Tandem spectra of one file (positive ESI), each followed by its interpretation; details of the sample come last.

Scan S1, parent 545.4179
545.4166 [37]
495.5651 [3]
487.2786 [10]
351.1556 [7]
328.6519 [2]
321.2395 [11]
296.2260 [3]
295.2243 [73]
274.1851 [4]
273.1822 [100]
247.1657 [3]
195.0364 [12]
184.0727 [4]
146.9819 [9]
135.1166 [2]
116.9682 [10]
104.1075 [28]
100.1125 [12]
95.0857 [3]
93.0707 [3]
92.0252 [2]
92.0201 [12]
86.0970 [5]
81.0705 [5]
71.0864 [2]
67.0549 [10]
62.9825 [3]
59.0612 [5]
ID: Small ions: 104.1075 C5H14NO+, 100.1125 C6H14N+, 67.0549 C5H7+. Possible markers: 104.1075 (choline). tR 606 s.

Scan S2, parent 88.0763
88.0762 [100] "C4H10NO+ precursor"
72.9987 [3]
72.0451 [11] "C3H6NO+ loss of CH4"
70.0658 [25] "C4H8N+ loss of H2O"
ID: Likely formula C4H9NO ([M+H]+, ion C4H10NO+). tR 608 s.

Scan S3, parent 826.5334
826.5354 [61] "C46H78NNaO8P+ precursor"
767.4612 [17]
756.5494 [5]
644.4750 [5]
643.4672 [34]
185.0773 [8]
184.0732 [100]
146.9816 [72] "C2H5NaO4P+"
133.1009 [2]
131.0855 [5] "C10H11+"
124.9999 [11]
121.1016 [5] "C9H13+"
119.0859 [4]
117.0702 [4] "C9H9+"
107.0859 [5] "C8H11+"
105.0703 [6] "C8H9+"
95.0858 [10] "C7H11+"
93.0703 [12] "C7H9+"
91.0548 [12] "C7H7+"
86.0970 [62] "C5H12N+"
81.0704 [9] "C6H9+"
79.0549 [9] "C6H7+"
71.0736 [8]
69.0705 [4]
67.0549 [10] "C5H7+"
60.0815 [2]
ID: Best ion formula, uncertain: C46H78NNaO8P+. tR 612 s.

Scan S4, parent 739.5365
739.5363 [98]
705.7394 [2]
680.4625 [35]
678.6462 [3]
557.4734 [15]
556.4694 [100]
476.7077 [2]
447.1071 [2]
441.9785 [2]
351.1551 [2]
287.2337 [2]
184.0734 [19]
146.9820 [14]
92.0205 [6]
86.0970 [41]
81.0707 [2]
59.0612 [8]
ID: Composition C39H77N2NaO7P+; not identified further. tR 611 s.

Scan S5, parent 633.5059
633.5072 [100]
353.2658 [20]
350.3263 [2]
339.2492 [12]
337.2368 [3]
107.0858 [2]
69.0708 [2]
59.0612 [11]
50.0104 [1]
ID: Composition C37H70NaO6+; not identified further. This ion alone may not settle the call. tR 610 s.

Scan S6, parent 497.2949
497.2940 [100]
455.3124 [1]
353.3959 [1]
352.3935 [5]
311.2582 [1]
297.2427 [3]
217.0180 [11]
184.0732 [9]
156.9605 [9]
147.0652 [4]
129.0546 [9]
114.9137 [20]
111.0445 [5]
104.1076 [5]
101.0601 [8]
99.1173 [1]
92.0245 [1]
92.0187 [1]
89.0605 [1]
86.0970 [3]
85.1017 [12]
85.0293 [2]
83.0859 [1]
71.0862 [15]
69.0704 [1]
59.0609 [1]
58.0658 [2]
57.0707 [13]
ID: Small ions: 129.0546 C6H9O3+, 111.0445 C6H7O2+, 104.1076 C5H14NO+, 101.0601 C5H9O2+, 99.1173 C7H15+, 92.0245 C4H2N3+, 86.0970 C5H12N+, 85.1017 C6H13+, 83.0859 C6H11+, 71.0862 C5H11+, 59.0609 C2H7N2+, 58.0658 C3H8N+. Possible markers: 104.1076 (choline). tR 605 s.

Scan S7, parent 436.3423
391.2825 [4]
376.2600 [5]
352.3260 [2]
340.3936 [14]
279.1579 [4]
231.0110 [2]
199.1342 [2]
167.0337 [21] "C8H7O4+"
149.0232 [100] "C8H5O3+"
113.1328 [2]
98.9845 [15]
97.1015 [2]
92.0236 [4]
92.0184 [3]
89.0601 [3]
73.0290 [3]
71.0862 [25] "C5H11+"
69.0705 [5] "C5H9+"
57.0707 [8] "C4H9+"
ID: Likely formula C26H42O4 ([M+NH4]+, ion C26H46NO4+). Class: Benzene and substituted derivatives. tR 615 s.
Structure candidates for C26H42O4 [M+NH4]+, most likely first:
Dinonyl phthalate, CCCCCCCCCOC(=O)c1ccccc1C(=O)OCCCCCCCCC, p=11%
Octyl decyl phthalate, CCCCCCCCCCOC(=O)c1ccccc1C(=O)OCCCCCCCC, p=5%
1-O-heptyl 2-O-undecyl benzene-1,2-dicarboxylate, CCCCCCCCCCCOC(=O)c1ccccc1C(=O)OCCCCCCC, p=4%
bis(2-ethylheptyl) benzene-1,2-dicarboxylate, CCCCCC(CC)COC(=O)c1ccccc1C(=O)OCC(CC)CCCCC, p=3%
not listed, p=77%

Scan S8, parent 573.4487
573.4506 [100] "C34H62NaO5+ precursor"
543.2036 [3]
511.5748 [3]
488.8884 [3]
345.0453 [3]
331.2240 [12]
320.2708 [3]
301.2145 [5] "C18H30NaO2+"
295.2253 [29] "C16H32NaO3+"
119.0856 [3] "C9H11+"
95.0862 [9] "C7H11+"
93.0494 [3]
92.0209 [15]
83.0858 [4] "C6H11+"
81.0704 [4] "C6H9+"
71.0863 [4] "C5H11+"
64.0512 [2]
59.0612 [10]
ID: Best ion formula, uncertain: C34H62NaO5+. tR 606 s.

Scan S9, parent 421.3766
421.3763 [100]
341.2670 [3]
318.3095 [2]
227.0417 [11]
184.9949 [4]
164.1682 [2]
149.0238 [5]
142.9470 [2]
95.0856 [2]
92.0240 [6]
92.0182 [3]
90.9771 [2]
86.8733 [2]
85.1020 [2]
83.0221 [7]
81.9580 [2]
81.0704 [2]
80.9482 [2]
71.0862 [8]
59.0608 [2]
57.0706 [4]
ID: Small ions: 95.0856 C7H11+, 85.1020 C6H13+, 81.0704 C6H9+, 71.0862 C5H11+, 59.0608 C2H7N2+, 57.0706 C4H9+. tR 611 s.

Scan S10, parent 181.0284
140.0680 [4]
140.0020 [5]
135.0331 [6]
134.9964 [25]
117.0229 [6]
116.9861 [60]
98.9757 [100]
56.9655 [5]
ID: Reads as inorganic or metal-containing ion. tR 607 s.

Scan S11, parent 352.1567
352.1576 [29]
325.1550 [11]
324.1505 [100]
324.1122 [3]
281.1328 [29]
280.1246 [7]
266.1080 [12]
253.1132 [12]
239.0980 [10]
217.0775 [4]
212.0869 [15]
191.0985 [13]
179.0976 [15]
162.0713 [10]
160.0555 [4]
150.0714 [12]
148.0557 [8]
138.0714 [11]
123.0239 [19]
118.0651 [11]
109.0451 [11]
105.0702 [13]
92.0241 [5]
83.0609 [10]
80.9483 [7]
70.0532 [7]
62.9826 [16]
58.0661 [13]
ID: Small ions: 118.0651 C8H8N+, 105.0702 C8H9+, 83.0609 C4H7N2+. tR 609 s.

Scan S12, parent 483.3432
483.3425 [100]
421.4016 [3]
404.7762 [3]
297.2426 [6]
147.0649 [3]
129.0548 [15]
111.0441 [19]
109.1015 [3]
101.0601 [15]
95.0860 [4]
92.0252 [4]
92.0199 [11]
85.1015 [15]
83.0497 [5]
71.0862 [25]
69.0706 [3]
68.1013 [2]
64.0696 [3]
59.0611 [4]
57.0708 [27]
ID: Small ions: 129.0548 C6H9O3+, 111.0441 C6H7O2+, 109.1015 C8H13+, 101.0601 C5H9O2+, 95.0860 C7H11+, 85.1015 C6H13+, 83.0497 C5H7O+, 71.0862 C5H11+, 69.0706 C5H9+. tR 613 s.

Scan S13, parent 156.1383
156.1382 [66] "C9H18NO+ precursor"
114.9527 [4]
99.1004 [3]
99.0809 [4] "C6H11O+ loss of C3H7N"
98.0969 [96] "C6H12N+ loss of C3H6O"
97.0764 [3]
96.0811 [7] "C6H10N+ loss of C3H8O"
81.0704 [3]
70.0659 [6] "C4H8N+ loss of C5H10O"
58.0659 [100] "C3H8N+ loss of C6H10O"
ID: [M+H]+ of C9H17NO; best candidate, uncertain: Triacetonamine, CC1(C)CC(=O)CC(C)(C)N1. tR 618 s.
Structure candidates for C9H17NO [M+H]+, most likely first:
Triacetonamine, CC1(C)CC(=O)CC(C)(C)N1, p=66%
not listed, p=34%

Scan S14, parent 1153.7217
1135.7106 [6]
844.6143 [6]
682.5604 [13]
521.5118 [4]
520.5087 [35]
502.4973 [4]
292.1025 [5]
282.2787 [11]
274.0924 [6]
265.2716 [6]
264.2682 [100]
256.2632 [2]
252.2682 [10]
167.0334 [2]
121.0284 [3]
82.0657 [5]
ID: Composition C57H105N2O21+; not identified further. tR 618 s.

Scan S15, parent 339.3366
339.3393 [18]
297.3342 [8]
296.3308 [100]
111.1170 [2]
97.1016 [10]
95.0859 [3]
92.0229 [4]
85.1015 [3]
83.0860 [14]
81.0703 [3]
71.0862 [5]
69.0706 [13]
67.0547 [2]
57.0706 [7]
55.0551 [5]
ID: Composition C21H43N2O+; not identified further. tR 607 s.

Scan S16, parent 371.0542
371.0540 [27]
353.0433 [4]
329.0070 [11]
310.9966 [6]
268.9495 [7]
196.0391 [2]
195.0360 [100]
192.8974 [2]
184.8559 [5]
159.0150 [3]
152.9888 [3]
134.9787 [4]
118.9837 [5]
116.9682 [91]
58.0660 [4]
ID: Reads as metal adduct ion. tR 606 s.

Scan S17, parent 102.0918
102.0918 [13] "C5H12NO+ precursor"
84.0895 [7]
84.0814 [4] "C5H10N+ loss of H2O"
74.0971 [30] "C4H12N+ loss of CO"
72.0816 [5] "C4H10N+ loss of CH2O"
61.0292 [39]
60.0815 [5] "C3H10N+ loss of C2H2O"
60.0534 [8]
60.0452 [23] "C2H6NO+ loss of C3H6"
59.0500 [100] "C3H7O+ loss of C2H5N"
58.0660 [12] "C3H8N+ loss of C2H4O"
53.0031 [21]
ID: Best ion formula, uncertain: C5H12NO+. Possibly formed in the source. tR 610 s.

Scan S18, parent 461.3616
461.3598 [43] "C29H49O4+ precursor"
167.0338 [5] "C8H7O4+"
150.0267 [4]
149.0233 [89] "C8H5O3+"
141.1638 [4] "C10H21+"
99.1172 [14] "C7H15+"
85.1018 [100] "C6H13+"
71.0862 [88] "C5H11+"
57.0707 [71] "C4H9+"
ID: Tentatively CC(C)CCCCCCCCOC(=O)c1ccccc1C(=O)OCCCCCCCC(C)C or a related isomer (C29H48O4, [M+H]+). Class: Benzene and substituted derivatives. tR 611 s.
Structure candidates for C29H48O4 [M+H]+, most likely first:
CC(C)CCCCCCCCOC(=O)c1ccccc1C(=O)OCCCCCCCC(C)C, p=16%
1-O-decyl 2-O-undecyl benzene-1,2-dicarboxylate, CCCCCCCCCCCOC(=O)c1ccccc1C(=O)OCCCCCCCCCC, p=8%
CC(C)CCCCCCCCCCOC(=O)c1ccccc1C(=O)OCCCCCC(C)C, p=5%
1-O-decyl 2-O-(9-methyldecyl) benzene-1,2-dicarboxylate, CCCCCCCCCCOC(=O)c1ccccc1C(=O)OCCCCCCCCC(C)C, p=4%
2-O-(8-methylnonyl) 1-O-undecyl benzene-1,2-dicarboxylate, CCCCCCCCCCCOC(=O)c1ccccc1C(=O)OCCCCCCCC(C)C, p=3%
not listed, p=64%

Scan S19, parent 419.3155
250.7794 [4]
205.9082 [4]
150.0269 [4]
149.0234 [100] "C8H5O3+"
124.1500 [4]
92.0208 [8]
85.1017 [43] "C6H13+"
81.9908 [3]
71.0863 [88] "C5H11+"
69.0708 [4]
57.0707 [31] "C4H9+"
ID: Likely formula C26H42O4 ([M+H]+, ion C26H43O4+). tR 614 s.
Structure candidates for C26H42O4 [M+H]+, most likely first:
Diisononyl phthalate, CC(C)CCCCCCOC(=O)c1ccccc1C(=O)OCCCCCCC(C)C, p=30%
Bis(3,5,5-trimethylhexyl) phthalate, CC(CCOC(=O)c1ccccc1C(=O)OCCC(C)CC(C)(C)C)CC(C)(C)C, p=5%
bis(2,4-dimethylheptyl) benzene-1,2-dicarboxylate, CCCC(C)CC(C)COC(=O)c1ccccc1C(=O)OCC(C)CC(C)CCC, p=3%
not listed, p=62%

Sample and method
Species: Homo sapiens
Mass spectrometer: Q-Exactive MS
Study design: Lipidomic profiling of human samples from a type 2 diabetes mellitus study measured on a Q-Exactive mass spectrometer.
Study: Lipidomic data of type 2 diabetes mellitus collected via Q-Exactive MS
